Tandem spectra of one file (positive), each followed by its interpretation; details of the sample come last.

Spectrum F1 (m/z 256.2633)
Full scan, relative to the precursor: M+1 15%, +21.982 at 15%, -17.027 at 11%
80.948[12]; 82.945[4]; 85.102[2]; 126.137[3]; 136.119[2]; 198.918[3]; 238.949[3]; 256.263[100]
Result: Ion formula probably C16H34NO+. Observed at 17.9 min. Energy setting: 25.

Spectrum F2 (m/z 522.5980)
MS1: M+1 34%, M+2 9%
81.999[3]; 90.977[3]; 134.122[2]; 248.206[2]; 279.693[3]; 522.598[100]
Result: Ion formula probably C36H76N+. Observed at 17.9 min. Energy setting: 25.

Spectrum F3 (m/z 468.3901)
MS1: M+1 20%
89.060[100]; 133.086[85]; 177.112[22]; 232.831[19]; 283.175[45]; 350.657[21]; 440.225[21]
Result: Ion C24H54NO7+, likely [M+NH4]+ of C24H50O7; structure open. Class: Organooxygen compounds. Observed at 17.9 min. Energy setting: 25.
Candidates for C24H50O7 [M+NH4]+, with the chance of each: Hexaethylene glycol monododecyl ether, CCCCCCCCCCCCOCCOCCOCCOCCOCCOCCO 0.15 | CCCCCCCCCCC(C)OCCOCCOCCOCCOCCOCCO (in silico) 0.05 | CCCCCCCC(CCCC)OCCOCCOCCOCCOCCOCCO 0.04 | not listed 0.76

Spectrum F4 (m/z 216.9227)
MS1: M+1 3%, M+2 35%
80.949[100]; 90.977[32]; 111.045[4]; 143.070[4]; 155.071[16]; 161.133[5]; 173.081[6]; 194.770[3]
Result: Likely salt cluster ion: C2H2O4ClNa4+. Observed at 17.9 min. Energy setting: 25.

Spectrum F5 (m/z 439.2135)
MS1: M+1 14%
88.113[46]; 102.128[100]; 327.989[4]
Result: By mass alone: 102.128 C6H16N+, 88.113 C5H14N+. No formula scored well. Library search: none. Observed at 18.0 min. Energy setting: 25.

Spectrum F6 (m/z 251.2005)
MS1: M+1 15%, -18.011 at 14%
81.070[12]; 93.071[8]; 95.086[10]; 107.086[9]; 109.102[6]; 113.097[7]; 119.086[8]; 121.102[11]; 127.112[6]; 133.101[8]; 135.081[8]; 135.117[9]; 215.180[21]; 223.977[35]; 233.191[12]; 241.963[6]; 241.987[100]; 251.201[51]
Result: Ion formula C16H27O2+; adduct and structure open. Observed at 18.0 min. Energy setting: 25.

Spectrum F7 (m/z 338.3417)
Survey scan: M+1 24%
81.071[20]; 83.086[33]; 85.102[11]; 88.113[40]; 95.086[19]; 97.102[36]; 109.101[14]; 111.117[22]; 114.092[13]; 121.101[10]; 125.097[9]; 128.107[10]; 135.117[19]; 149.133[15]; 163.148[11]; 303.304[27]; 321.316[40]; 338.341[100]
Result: Precursor loses NH3 to 321.316. By mass alone: 128.107 C7H14NO+, 125.097 C8H13O+, 121.101 C9H13+, 114.092 C6H12NO+, 111.117 C8H15+, 109.101 C8H13+, 97.102 C7H13+, 95.086 C7H11+, 88.113 C5H14N+, 85.102 C6H13+, 83.086 C6H11+, 81.071 C6H9+. No formula scored well. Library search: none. Observed at 18.0 min. Energy setting: 25.

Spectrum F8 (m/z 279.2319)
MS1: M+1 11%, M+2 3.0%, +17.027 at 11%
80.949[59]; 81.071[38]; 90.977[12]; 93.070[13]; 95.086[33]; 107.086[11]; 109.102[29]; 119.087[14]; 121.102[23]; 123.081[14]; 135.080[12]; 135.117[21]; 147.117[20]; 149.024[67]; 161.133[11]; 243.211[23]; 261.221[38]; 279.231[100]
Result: Precursor loses 2 H2O to 243.211. By mass alone: 161.133 C12H17+, 147.117 C11H15+, 135.117 C10H15+, 123.081 C8H11O+, 121.102 C9H13+, 119.087 C9H11+, 109.102 C8H13+, 107.086 C8H11+, 95.086 C7H11+, 93.070 C7H9+, 81.071 C6H9+. No formula scored well. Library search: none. Observed at 18.0 min. Energy setting: 25.

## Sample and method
Sample origin: Homo sapiens
MS platform: Thermo Q Exactive Orbitrap
Sample metadata: blank or medium control
Extract: methanol-chloroform lipid extraction
Material: renal cancer cells
Strain: RCC4
Genotype: control shRNA (shNC)
Method: positive ion mode
Medium: DMEM with 10% fetal bovine serum
Study: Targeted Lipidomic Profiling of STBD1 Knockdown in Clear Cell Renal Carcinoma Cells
